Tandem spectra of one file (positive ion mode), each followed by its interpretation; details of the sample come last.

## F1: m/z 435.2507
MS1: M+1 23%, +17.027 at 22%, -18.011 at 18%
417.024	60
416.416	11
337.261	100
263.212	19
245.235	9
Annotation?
Best ion formula, uncertain: C21H40O7P+. A better scan would help confirm this. Eluted at 33.5 min. Energy setting: 35.

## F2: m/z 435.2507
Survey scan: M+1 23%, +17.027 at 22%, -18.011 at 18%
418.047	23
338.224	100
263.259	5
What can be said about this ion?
Likely the lipid LPA 18:2 (C21H39O7P, [M+H]+). A better scan would help confirm this. Eluted at 33.5 min. Energy setting: 35.

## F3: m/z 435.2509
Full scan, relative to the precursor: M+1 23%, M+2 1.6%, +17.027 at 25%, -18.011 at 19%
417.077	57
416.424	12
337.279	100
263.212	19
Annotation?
Best ion formula, uncertain: C21H40O7P+. A better scan would help confirm this. Some main peaks are unassigned, so the spectrum may be mixed. Eluted at 33.5 min. Energy setting: 35.

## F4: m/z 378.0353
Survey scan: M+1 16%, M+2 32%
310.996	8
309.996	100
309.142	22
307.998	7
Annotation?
Likely inorganic or metal-containing ion. A better scan would help confirm this. Eluted at 33.5 min. Energy setting: 35.

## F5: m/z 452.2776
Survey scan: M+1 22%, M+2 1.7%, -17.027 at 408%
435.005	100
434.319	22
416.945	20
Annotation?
Best ion formula, uncertain: C21H43NO7P+. Another ion of the same compound would help confirm this. Some main peaks are unassigned, so the spectrum may be mixed. Eluted at 33.5 min. Energy setting: 35.

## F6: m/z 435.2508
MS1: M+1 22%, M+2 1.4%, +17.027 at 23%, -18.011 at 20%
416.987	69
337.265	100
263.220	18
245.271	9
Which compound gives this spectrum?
Best ion formula, uncertain: C21H40O7P+. A better scan would help confirm this. Some main peaks are unassigned, so the spectrum may be mixed. Eluted at 33.5 min. Energy setting: 35.

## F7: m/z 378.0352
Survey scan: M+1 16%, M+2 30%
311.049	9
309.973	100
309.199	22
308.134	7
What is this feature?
Likely inorganic or metal-containing ion. A better scan would help confirm this. Eluted at 33.5 min. Energy setting: 35.

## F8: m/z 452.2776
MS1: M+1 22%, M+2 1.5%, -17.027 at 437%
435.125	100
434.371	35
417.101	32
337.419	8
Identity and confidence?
Best ion formula, uncertain: C21H43NO7P+. Another ion of the same compound would help confirm this. Some main peaks are unassigned, so the spectrum may be mixed. Eluted at 33.5 min. Energy setting: 35.

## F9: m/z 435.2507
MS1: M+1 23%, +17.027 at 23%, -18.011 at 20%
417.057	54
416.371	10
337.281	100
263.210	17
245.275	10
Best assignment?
Best ion formula, uncertain: C21H40O7P+. A better scan would help confirm this. Some main peaks are unassigned, so the spectrum may be mixed. Eluted at 33.5 min. Energy setting: 35.

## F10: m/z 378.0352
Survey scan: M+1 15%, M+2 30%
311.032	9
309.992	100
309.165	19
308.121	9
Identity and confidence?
Likely inorganic or metal-containing ion. A better scan would help confirm this. Eluted at 33.5 min. Energy setting: 35.

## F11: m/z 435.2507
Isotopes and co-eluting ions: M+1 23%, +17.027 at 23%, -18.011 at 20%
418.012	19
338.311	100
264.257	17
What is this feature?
Best ion formula, uncertain: C21H40O7P+. A better scan would help confirm this. Some main peaks are unassigned, so the spectrum may be mixed. Eluted at 33.6 min. Energy setting: 35.

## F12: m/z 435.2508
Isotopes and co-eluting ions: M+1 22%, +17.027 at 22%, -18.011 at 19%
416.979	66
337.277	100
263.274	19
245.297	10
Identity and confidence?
Best ion formula, uncertain: C21H40O7P+. Some main peaks are unassigned, so the spectrum may be mixed. Eluted at 33.6 min. Energy setting: 35.

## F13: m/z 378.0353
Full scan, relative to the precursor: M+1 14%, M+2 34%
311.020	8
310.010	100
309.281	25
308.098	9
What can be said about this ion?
Likely inorganic or metal-containing ion. A better scan would help confirm this. Eluted at 33.6 min. Energy setting: 35.

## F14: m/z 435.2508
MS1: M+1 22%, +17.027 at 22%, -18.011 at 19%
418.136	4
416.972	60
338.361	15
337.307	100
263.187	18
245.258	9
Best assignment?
Best ion formula, uncertain: C21H40O7P+. A better scan would help confirm this. Some main peaks are unassigned, so the spectrum may be mixed. Eluted at 33.6 min. Energy setting: 35.

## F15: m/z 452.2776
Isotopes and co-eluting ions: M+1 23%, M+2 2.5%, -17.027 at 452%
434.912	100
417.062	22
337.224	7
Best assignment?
Best ion formula, uncertain: C21H43NO7P+. Another ion of the same compound would help confirm this. Some main peaks are unassigned, so the spectrum may be mixed. Eluted at 33.6 min. Energy setting: 35.

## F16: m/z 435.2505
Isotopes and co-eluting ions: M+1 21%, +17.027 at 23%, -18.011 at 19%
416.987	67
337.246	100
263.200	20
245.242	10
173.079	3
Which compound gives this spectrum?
Best ion formula, uncertain: C21H40O7P+. A better scan would help confirm this. Some main peaks are unassigned, so the spectrum may be mixed. Eluted at 33.6 min. Energy setting: 35.

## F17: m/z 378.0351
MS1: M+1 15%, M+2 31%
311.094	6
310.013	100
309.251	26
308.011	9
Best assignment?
Likely inorganic or metal-containing ion. A better scan would help confirm this. Eluted at 33.6 min. Energy setting: 35.

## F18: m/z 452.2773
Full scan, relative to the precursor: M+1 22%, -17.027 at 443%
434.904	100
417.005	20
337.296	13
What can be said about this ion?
Best ion formula, uncertain: C21H43NO7P+. Another ion of the same compound would help confirm this. Some main peaks are unassigned, so the spectrum may be mixed. Eluted at 33.6 min. Energy setting: 35.

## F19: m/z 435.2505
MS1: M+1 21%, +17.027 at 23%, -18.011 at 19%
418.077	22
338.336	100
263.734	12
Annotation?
Best ion formula, uncertain: C21H40O7P+. A better scan would help confirm this. Some main peaks are unassigned, so the spectrum may be mixed. Eluted at 33.6 min. Energy setting: 35.

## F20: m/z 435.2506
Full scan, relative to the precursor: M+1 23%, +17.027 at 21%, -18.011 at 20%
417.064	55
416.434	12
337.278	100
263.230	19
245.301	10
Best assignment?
Best ion formula, uncertain: C21H40O7P+. A better scan would help confirm this. Some main peaks are unassigned, so the spectrum may be mixed. Eluted at 33.6 min. Energy setting: 35.

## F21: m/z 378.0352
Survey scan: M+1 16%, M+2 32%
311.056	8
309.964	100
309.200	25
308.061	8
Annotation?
Likely inorganic or metal-containing ion. A better scan would help confirm this. Eluted at 33.6 min. Energy setting: 35.

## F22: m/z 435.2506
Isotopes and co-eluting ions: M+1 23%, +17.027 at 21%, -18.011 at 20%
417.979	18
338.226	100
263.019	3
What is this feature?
Best ion formula, uncertain: C21H40O7P+. A better scan would help confirm this. Some main peaks are unassigned, so the spectrum may be mixed. Eluted at 33.7 min. Energy setting: 35.

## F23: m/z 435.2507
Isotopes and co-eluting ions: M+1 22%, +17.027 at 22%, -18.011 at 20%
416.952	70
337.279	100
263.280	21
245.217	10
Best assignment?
Best ion formula, uncertain: C21H40O7P+. A better scan would help confirm this. Some main peaks are unassigned, so the spectrum may be mixed. Eluted at 33.7 min. Energy setting: 35.

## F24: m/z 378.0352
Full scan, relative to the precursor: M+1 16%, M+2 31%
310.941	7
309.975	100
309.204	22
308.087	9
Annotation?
Likely inorganic or metal-containing ion. A better scan would help confirm this. Eluted at 33.7 min. Energy setting: 35.

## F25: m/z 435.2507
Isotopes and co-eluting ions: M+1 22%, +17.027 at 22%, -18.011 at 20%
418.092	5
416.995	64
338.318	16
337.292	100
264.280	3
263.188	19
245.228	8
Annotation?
Best ion formula, uncertain: C21H40O7P+. A better scan would help confirm this. Some main peaks are unassigned, so the spectrum may be mixed. Eluted at 33.7 min. Energy setting: 35.

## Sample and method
Listed for the study as a whole: Jatropha curcas, blank sample
Instrument: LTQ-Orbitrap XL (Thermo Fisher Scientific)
This injection: organism: Jatropha curcas; dev stage: stage 3; isolate: KDRI2022_SE15_JC0003
Dataset: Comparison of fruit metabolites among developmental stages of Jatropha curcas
